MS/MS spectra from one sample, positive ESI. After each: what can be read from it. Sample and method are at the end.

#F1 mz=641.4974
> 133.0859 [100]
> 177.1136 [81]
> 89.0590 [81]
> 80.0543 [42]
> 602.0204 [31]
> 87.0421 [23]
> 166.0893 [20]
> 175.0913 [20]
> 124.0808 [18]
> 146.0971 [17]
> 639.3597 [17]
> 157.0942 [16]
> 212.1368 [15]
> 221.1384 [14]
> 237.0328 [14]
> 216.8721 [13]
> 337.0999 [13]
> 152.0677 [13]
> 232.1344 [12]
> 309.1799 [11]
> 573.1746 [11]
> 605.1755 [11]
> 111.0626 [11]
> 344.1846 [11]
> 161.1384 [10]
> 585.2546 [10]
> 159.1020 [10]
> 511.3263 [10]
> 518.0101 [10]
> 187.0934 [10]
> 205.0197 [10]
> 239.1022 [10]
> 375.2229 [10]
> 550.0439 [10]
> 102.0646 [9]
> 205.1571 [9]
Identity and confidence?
Fragments with one fitting formula: 146.0971 C10H12N+, 89.0590 C4H9O2+. Elutes at 261 s.

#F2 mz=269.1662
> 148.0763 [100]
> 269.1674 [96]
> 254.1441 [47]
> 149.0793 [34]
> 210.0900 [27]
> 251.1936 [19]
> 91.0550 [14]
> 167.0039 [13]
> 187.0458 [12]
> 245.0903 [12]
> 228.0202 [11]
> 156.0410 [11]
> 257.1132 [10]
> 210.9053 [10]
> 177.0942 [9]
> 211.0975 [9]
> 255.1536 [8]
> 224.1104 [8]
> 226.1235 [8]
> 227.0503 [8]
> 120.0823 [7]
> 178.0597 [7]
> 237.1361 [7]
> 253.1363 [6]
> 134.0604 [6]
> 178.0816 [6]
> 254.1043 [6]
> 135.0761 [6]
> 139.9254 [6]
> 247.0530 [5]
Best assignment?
C17H21N2O+; most likely C17H20N2O as [M+H]+. No structure assigned. Elutes at 303 s.

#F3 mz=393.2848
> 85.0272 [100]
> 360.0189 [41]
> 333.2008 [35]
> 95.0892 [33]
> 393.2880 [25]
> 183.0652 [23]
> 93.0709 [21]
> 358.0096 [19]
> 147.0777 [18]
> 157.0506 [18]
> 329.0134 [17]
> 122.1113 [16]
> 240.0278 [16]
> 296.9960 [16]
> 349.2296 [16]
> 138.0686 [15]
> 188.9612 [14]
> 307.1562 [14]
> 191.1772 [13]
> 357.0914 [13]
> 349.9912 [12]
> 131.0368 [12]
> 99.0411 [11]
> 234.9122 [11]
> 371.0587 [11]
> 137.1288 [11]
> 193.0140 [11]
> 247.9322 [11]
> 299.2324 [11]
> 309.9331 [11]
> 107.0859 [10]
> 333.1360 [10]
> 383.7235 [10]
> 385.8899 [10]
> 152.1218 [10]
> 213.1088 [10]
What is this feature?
Fragments with one fitting formula: 107.0859 C8H11+, 93.0709 C7H9+. Elutes at 320 s.

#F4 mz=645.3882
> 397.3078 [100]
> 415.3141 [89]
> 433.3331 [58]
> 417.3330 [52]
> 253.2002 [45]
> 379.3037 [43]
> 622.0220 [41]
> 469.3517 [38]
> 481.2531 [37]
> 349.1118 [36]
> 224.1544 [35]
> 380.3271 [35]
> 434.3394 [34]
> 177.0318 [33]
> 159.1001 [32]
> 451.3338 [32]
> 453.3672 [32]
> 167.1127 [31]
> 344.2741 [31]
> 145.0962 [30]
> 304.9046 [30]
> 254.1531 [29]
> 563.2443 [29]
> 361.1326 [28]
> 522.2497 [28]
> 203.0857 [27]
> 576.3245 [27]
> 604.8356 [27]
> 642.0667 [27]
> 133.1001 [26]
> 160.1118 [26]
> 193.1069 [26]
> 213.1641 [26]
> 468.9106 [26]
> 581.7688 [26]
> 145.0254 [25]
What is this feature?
Fragments with one fitting formula: 160.1118 C11H14N+, 145.0962 C6H13N2O2+. Elutes at 234 s.

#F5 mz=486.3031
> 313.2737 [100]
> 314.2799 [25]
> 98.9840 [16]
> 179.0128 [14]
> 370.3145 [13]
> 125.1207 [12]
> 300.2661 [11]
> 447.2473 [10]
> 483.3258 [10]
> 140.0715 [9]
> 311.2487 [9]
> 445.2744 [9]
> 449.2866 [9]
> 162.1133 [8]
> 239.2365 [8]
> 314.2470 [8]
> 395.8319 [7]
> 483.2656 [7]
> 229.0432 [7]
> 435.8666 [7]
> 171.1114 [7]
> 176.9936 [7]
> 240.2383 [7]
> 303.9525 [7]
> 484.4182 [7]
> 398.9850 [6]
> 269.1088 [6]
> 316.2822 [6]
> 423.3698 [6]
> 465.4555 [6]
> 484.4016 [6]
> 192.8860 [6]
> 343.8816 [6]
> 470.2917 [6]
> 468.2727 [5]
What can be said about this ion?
Fragments with one fitting formula: 162.1133 C7H16NO3+, 140.0715 C7H10NO2+. Elutes at 437 s.

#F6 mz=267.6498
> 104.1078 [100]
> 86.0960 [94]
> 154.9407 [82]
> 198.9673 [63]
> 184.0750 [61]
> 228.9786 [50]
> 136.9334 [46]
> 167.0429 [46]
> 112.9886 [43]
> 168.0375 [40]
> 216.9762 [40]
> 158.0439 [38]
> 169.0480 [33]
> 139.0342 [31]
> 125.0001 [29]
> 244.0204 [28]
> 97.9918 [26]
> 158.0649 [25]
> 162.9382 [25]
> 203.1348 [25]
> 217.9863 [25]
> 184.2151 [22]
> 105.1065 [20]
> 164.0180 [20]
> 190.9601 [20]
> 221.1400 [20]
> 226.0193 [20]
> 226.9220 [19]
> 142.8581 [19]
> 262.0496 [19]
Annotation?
Not annotated. Elutes at 370 s.

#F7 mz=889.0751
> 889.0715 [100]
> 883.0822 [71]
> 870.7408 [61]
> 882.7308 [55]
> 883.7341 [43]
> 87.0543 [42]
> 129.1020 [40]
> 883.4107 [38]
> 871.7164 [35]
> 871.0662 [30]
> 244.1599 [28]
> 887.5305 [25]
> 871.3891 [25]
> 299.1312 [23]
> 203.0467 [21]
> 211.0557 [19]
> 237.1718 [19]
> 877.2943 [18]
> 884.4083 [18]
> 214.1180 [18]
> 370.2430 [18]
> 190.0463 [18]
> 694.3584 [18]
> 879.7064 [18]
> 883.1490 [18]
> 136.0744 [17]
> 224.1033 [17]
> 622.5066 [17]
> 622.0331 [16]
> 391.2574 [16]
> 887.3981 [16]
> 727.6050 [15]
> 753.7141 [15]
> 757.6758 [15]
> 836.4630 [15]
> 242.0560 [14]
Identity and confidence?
Losses from the precursor: H2O to 871.0662. Fragments with one fitting formula: 87.0543 C3H7N2O+. Elutes at 217 s.

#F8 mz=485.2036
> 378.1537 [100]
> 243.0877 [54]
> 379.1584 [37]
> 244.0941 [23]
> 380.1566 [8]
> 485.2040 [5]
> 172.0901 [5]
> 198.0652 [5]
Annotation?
Ranked ion formulas (unconfirmed): C24H29N4O7+ (score 0.09, explains 91%). Elutes at 196 s.

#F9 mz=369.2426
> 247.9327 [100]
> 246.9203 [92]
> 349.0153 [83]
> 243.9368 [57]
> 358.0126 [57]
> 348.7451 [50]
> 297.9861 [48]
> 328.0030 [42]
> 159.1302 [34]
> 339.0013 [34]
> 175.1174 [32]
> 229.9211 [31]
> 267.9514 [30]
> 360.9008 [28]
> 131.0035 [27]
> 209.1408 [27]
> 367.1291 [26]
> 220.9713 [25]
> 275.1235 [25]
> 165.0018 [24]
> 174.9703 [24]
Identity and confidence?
Ion formula probably C24H33O3+. This ion alone may not settle the call. Some main peaks are unassigned, so the spectrum may be mixed. Elutes at 226 s.

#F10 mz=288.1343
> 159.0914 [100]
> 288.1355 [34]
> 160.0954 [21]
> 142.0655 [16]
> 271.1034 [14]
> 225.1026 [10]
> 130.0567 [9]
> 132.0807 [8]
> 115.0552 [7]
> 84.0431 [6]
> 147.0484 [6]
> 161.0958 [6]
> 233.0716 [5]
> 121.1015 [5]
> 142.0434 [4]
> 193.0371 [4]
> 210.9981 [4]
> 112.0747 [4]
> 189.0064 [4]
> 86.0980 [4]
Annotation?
Ion formula probably C15H18N3O3+. Estimated probability 0.79. Elutes at 141 s.
Peaks:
  112.0747 C6H10NO+
  115.0552 C9H7+
  121.1015 C9H13+
  132.0807 C9H10N+
  142.0655 C10H8N+
  159.0914 C10H11N2+
  225.1026 C14H13N2O+
  288.1355 C15H18N3O3+ (precursor)

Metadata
Organism or sample type: Homo sapiens
Instrument: impact
Run details: material: feces; method: C18 reverse phase, ESI positive, Maxis Impact HD; extract: ethanol-water (9:1); clinical group: healthy; time: day 2
Dataset: Malawi Legume Study
